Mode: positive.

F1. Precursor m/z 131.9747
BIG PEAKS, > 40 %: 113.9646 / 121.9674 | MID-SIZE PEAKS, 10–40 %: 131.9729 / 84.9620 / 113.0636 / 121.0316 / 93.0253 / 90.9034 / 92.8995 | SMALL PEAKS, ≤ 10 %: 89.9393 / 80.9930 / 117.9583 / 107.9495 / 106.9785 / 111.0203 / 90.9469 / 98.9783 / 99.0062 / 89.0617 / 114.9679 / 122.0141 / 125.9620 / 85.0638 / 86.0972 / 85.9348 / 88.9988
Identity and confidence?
Reads as inorganic or metal-containing ion. It comes off at 865 s.

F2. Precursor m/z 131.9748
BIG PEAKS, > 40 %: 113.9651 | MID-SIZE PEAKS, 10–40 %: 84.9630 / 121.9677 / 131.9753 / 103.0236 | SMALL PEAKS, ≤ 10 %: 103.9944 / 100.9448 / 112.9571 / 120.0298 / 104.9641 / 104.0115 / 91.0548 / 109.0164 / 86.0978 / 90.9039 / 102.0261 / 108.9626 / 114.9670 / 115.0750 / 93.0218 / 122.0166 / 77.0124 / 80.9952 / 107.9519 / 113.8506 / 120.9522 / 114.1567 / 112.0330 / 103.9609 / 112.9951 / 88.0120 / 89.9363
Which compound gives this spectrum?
Reads as inorganic or metal-containing ion. This scan alone may not settle the call. It comes off at 867 s.

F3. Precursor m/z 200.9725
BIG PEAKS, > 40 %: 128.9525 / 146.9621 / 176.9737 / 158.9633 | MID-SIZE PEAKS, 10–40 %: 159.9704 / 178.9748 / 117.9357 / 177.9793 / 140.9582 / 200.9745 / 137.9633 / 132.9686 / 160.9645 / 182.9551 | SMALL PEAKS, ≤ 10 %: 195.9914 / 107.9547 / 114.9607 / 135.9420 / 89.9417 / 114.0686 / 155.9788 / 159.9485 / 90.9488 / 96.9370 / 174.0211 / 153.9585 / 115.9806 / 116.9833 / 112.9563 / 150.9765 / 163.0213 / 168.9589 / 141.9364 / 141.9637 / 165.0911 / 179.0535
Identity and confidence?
Reads as inorganic or metal-containing ion. It comes off at 867 s.

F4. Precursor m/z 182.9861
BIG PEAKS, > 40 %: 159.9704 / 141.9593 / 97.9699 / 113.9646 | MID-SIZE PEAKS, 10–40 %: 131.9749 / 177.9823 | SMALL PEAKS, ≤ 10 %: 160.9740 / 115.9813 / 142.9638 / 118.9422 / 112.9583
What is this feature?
Reads as inorganic or metal-containing ion. It comes off at 868 s.

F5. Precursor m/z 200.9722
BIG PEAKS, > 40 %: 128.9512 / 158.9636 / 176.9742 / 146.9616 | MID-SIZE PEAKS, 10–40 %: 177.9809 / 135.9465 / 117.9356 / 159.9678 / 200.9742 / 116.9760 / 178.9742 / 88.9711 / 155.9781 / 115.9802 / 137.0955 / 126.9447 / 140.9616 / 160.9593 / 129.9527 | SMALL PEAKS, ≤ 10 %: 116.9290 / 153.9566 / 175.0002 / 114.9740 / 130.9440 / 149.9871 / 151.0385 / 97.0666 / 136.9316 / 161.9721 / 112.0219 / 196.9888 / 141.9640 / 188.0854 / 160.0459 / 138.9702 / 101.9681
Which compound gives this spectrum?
Reads as inorganic or metal-containing ion. It comes off at 869 s.

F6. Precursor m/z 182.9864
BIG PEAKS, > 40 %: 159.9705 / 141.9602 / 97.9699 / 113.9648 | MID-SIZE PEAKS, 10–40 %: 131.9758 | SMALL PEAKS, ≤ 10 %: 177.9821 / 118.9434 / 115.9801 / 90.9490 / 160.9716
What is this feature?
Reads as inorganic or metal-containing ion. It comes off at 869 s.

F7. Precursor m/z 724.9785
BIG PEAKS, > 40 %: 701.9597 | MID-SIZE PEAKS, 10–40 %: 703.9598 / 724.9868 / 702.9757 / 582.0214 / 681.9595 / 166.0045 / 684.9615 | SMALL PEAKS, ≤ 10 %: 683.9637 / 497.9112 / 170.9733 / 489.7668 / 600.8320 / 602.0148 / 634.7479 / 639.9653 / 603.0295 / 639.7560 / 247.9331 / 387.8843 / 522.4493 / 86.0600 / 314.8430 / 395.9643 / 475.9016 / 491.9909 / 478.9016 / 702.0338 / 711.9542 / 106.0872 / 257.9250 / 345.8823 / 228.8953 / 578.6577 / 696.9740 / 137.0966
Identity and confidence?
No annotation. It comes off at 869 s.

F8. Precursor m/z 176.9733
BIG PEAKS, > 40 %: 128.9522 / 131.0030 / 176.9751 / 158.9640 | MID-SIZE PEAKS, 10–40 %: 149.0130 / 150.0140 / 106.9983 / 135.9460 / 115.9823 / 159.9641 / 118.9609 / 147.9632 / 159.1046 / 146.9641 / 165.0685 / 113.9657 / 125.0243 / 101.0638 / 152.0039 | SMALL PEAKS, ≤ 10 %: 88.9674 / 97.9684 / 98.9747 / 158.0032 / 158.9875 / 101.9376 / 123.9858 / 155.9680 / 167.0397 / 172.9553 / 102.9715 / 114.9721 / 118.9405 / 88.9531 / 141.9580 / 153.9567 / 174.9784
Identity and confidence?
Reads as inorganic or metal-containing ion. It comes off at 870 s.

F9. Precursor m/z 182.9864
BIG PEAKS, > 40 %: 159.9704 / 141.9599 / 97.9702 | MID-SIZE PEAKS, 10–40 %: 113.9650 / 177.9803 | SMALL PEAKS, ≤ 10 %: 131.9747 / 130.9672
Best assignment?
Reads as inorganic or metal-containing ion. It comes off at 872 s.

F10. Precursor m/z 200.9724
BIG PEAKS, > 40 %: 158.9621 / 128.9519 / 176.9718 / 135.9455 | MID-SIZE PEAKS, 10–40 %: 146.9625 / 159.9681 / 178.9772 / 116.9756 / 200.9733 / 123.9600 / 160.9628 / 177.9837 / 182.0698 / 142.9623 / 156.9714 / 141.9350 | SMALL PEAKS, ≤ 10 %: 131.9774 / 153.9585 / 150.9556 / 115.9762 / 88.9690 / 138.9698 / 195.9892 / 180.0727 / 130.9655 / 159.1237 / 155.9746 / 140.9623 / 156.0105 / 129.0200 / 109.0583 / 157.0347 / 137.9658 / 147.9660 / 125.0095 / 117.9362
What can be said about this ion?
Reads as inorganic or metal-containing ion. It comes off at 873 s.

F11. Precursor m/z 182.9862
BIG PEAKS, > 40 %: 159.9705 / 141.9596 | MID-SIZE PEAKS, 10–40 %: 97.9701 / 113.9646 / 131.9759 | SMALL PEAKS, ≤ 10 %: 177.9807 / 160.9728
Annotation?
Reads as inorganic or metal-containing ion. It comes off at 875 s.

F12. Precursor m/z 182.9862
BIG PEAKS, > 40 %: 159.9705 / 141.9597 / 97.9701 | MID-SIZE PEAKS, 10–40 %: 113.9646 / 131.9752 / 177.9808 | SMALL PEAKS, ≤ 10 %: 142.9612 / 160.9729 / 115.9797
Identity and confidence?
Reads as inorganic or metal-containing ion. It comes off at 876 s.

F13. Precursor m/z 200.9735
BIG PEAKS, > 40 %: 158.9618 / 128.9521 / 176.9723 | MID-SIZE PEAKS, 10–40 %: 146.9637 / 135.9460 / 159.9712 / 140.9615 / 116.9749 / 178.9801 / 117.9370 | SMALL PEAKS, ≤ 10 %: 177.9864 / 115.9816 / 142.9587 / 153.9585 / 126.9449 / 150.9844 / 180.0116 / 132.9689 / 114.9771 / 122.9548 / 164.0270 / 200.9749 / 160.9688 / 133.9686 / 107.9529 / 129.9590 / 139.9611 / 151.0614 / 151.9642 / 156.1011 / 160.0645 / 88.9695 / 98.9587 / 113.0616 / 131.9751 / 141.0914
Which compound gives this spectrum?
Reads as inorganic or metal-containing ion. It comes off at 876 s.

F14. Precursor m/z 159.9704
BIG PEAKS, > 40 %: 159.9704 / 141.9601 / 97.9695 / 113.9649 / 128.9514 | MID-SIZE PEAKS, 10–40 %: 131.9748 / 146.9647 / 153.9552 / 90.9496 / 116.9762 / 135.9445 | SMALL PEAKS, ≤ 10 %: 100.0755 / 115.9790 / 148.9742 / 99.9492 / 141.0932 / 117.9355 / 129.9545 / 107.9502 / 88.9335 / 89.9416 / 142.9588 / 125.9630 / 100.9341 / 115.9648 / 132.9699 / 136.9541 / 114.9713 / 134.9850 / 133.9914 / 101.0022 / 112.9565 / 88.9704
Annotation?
Reads as inorganic or metal-containing ion. It comes off at 877 s.

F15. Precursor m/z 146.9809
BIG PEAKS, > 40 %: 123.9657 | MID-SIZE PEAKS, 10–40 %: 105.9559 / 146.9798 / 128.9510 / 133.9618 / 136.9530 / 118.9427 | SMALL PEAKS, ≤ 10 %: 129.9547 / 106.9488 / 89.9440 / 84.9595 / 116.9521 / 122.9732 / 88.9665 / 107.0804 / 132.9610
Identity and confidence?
Reads as inorganic or metal-containing ion. It comes off at 877 s.

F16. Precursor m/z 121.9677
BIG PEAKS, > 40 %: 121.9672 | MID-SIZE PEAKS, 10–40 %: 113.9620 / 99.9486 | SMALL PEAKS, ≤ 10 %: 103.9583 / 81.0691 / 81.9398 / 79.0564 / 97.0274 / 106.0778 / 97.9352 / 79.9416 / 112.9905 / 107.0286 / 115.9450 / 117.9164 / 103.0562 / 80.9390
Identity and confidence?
Reads as inorganic or metal-containing ion. This scan alone may not settle the call. It comes off at 877 s.

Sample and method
Mass spectrometer: maXis 4G
Run details: run type: blank
Title: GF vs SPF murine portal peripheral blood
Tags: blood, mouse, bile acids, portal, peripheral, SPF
